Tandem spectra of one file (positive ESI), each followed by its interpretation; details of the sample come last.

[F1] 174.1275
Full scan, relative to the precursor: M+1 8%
174.129,1.00 = precursor|130.066,0.95 = C9H8N+ (C3H8 lost)|132.081,0.69 = C9H10N+ (C3H6 lost)|79.946,0.60
Annotation: Likely formula C12H15N ([M+H]+, ion C12H16N+). tR 31.9 min. CE 53.
Possible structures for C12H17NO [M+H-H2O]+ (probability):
  0.10 Pentedrone, CCCC(NC)C(=O)c1ccccc1
  0.90 none of these

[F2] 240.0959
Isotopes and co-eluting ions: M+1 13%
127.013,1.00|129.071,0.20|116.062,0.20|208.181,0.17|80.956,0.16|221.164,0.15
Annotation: Ion formula C13H17ClNO+; adduct and structure open. What was isolated is the M+2 isotope of that ion. tR 31.9 min. CE 53.

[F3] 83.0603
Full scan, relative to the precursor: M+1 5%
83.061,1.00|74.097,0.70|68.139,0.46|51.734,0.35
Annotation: Best ion formula, uncertain: C4H7N2+. This scan alone may not settle the call. Some main peaks are unassigned, so the spectrum may be mixed. tR 32.1 min. CE 53.

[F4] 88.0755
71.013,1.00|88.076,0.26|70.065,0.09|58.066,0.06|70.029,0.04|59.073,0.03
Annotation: Ion formula C4H10NO+; adduct and structure open. Some main peaks are unassigned, so the spectrum may be mixed. The spectrum may be mixed. tR 32.1 min. CE 53.

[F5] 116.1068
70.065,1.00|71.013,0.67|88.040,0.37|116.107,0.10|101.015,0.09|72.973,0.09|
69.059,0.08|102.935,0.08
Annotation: Ion formula C6H14NO+; adduct and structure open. The spectrum may be mixed. tR 32.0 min. CE 53.

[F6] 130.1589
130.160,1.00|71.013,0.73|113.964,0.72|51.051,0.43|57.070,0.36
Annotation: Best ion formula, uncertain: C8H20N+. Some main peaks are unassigned, so the spectrum may be mixed. The spectrum may be mixed. tR 31.9 min. CE 53.

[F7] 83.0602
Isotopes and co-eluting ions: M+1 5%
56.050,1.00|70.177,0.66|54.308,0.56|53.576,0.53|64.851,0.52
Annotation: Ion formula C4H7N2+; adduct and structure open. This scan alone may not settle the call. Some main peaks are unassigned, so the spectrum may be mixed. tR 31.9 min. CE 53.

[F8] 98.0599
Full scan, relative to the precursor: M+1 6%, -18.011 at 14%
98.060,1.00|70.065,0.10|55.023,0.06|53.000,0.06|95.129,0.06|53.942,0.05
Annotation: Ion formula C5H8NO+; adduct and structure open. tR 32.1 min. CE 53.

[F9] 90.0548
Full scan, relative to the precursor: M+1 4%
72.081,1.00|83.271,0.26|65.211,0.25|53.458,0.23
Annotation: Ion formula C3H8NO2+; adduct and structure open. This scan alone may not settle the call. Some main peaks are unassigned, so the spectrum may be mixed. tR 31.8 min. CE 53.

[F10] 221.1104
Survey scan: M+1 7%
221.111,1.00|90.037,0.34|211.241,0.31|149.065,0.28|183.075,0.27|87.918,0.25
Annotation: [M+H]+ of C12H16N2S, probably Xylazine, Cc1cccc(C)c1NC1=NCCCS1. tR 32.1 min. CE 53.

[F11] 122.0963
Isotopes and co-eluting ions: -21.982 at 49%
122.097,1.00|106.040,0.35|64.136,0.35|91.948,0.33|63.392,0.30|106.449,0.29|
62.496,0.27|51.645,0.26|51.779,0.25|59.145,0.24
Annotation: Best ion formula, uncertain: C8H12N+. This scan alone may not settle the call. Some main peaks are unassigned, so the spectrum may be mixed. tR 31.9 min. CE 53.

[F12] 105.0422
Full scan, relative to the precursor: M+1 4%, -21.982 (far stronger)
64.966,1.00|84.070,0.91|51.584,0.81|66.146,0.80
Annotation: Ion formula C4H6N2Na+; adduct and structure open. Another ion of the same compound would help confirm this. Some main peaks are unassigned, so the spectrum may be mixed. tR 31.9 min. CE 53.

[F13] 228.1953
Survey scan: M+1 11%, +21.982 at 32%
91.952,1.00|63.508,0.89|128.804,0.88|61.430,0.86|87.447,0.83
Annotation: Ion formula C13H26NO2+; adduct and structure open. This scan alone may not settle the call. Some main peaks are unassigned, so the spectrum may be mixed. tR 31.8 min. CE 53.

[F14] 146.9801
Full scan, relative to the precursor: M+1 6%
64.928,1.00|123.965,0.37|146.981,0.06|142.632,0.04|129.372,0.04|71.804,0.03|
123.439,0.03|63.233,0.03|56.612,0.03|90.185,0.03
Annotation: Likely inorganic or metal-containing ion. tR 31.9 min. CE 53.

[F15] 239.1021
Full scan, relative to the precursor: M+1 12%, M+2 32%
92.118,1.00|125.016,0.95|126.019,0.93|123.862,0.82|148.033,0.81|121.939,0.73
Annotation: Best ion formula, uncertain: C11H15N2O4+. This scan alone may not settle the call. Some main peaks are unassigned, so the spectrum may be mixed. tR 31.8 min. CE 53.

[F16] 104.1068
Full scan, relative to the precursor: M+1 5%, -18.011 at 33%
104.107,1.00 = precursor|60.081,0.41 = C3H10N+ (C2H4O lost)|58.066,0.18 = C3H8N+ (C2H6O lost)|58.063,0.03|62.036,0.03
Annotation: Tentatively Choline, C[N+](C)(C)CCO or a related isomer (C5H14NO, [M]+). tR 31.9 min. CE 53.
Possible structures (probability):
  0.39 Choline, C[N+](C)(C)CCO as [M]+
  0.03 1-(trimethylazaniumyl)ethanolate, CC([O-])[N+](C)(C)C as [M+H]+
  0.58 none of these

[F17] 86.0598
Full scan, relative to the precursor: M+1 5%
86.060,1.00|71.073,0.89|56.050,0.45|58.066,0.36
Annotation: Likely formula C4H7NO ([M+H]+, ion C4H8NO+). tR 31.8 min. CE 53.

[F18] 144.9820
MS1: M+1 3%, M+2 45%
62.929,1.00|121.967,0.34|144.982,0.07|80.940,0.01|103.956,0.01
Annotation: Likely inorganic or metal-containing ion. tR 31.9 min. CE 53.

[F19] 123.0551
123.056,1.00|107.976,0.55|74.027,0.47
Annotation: Best ion formula, uncertain: C6H7N2O+. This scan alone may not settle the call. The spectrum may be mixed. tR 31.9 min. CE 53.

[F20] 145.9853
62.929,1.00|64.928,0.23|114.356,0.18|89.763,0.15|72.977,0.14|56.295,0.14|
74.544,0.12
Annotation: Likely inorganic or metal-containing ion. This scan alone may not settle the call. tR 32.0 min. CE 53.

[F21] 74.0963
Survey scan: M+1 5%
74.097,1.00 = precursor|58.066,0.15 = C3H8N+ (CH4 lost)|63.110,0.07|59.074,0.06|70.436,0.05|69.715,0.05
Annotation: Ion formula C4H12N+; adduct and structure open. tR 32.1 min. CE 53.
Possible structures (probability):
  0.30 Tetramethylammonium, C[N+](C)(C)C as [M]+
  0.09 N,N-Dimethylethylamine, CCN(C)C as [M+H]+
  0.61 none of these

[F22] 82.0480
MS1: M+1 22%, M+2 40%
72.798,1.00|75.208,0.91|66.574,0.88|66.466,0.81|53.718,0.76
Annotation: Ion formula C4H5N2+; adduct and structure open. What was isolated is the M+1 isotope of that ion. tR 32.0 min. CE 53.

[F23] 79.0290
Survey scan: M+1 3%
52.019,1.00 = C3H2N+ (HCN lost)|61.151,0.15
Annotation: Likely formula C4H2N2 ([M+H]+, ion C4H3N2+). This scan alone may not settle the call. tR 32.0 min. CE 53.
Possible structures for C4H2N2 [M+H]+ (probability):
  0.37 fumaronitrile, N#CC=CC#N
  0.63 none of these

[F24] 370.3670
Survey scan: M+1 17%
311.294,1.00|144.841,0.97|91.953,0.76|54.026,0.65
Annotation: Best ion formula, uncertain: C23H48NO2+. This scan alone may not settle the call. Some main peaks are unassigned, so the spectrum may be mixed. tR 32.0 min. CE 53.

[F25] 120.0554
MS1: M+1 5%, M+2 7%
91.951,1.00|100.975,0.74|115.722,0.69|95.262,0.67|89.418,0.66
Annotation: Best ion formula, uncertain: C6H6N3+. This scan alone may not settle the call. Some main peaks are unassigned, so the spectrum may be mixed. tR 31.8 min. CE 53.

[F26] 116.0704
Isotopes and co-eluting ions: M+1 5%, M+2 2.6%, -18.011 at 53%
70.065,1.00 = C4H8N+ (CH2O2 lost)|71.013,0.58 = C3H3O2+ (C2H7N lost)|88.040,0.29 = C3H6NO2+ (C2H4 lost)|116.071,0.11 = precursor
Annotation: [M+H]+ of C5H9NO2; best candidate, uncertain: Proline, O=C(O)C1CCCN1. tR 32.1 min. CE 53.
Possible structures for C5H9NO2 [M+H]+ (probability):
  0.59 Proline, O=C(O)C1CCCN1
  0.41 none of these

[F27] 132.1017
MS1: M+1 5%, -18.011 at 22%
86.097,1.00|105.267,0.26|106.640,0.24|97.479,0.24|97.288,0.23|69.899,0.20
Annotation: Ion formula C6H14NO2+; adduct and structure open. This scan alone may not settle the call. Some main peaks are unassigned, so the spectrum may be mixed. tR 32.1 min. CE 53.

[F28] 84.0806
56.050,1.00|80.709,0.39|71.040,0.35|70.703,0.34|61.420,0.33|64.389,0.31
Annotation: Ion formula C5H10N+; adduct and structure open. This scan alone may not settle the call. The spectrum may be mixed. tR 32.0 min. CE 53.

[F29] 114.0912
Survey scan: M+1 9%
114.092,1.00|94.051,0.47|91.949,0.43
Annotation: Best ion formula, uncertain: C6H12NO+. This scan alone may not settle the call. tR 31.9 min. CE 53.

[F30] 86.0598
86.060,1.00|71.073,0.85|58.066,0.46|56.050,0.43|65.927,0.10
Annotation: Likely formula C4H7NO ([M+H]+, ion C4H8NO+). tR 32.1 min. CE 53.

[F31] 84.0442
84.045,1.00 = precursor|56.050,0.11 = C3H6N+ (CO lost)|61.981,0.10
Annotation: Likely formula C4H5NO ([M+H]+, ion C4H6NO+). This scan alone may not settle the call. The spectrum may be mixed. tR 31.9 min. CE 53.

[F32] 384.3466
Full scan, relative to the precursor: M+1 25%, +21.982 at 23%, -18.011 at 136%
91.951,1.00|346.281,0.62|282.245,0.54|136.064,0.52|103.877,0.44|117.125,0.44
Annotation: Best ion formula, uncertain: C23H46NO3+. Some main peaks are unassigned, so the spectrum may be mixed. tR 31.8 min. CE 53.

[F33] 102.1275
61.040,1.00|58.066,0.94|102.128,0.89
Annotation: Best ion formula, uncertain: C6H16N+. This scan alone may not settle the call. The spectrum may be mixed. tR 31.8 min. CE 53.

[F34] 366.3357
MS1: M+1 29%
67.055,1.00 = C5H7+|201.988,0.55|237.179,0.51|92.026,0.47 = C6H4O+•|81.070,0.47 = C6H9+|62.066,0.42|
65.907,0.41
Annotation: Best ion formula, uncertain: C23H44NO2+. tR 31.8 min. CE 53.

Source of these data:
Source: Rattus norvegicus
MS platform: Thermo Q Exactive Orbitrap
Preparation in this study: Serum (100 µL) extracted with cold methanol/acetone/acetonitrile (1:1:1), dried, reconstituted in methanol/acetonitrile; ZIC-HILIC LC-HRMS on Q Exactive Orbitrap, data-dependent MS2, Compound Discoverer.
Time: 3 weeks treatment
Treatment: fluoxetine
Material: serum
Health: control (group housed)
Dose: 15 mg/kg/day
Data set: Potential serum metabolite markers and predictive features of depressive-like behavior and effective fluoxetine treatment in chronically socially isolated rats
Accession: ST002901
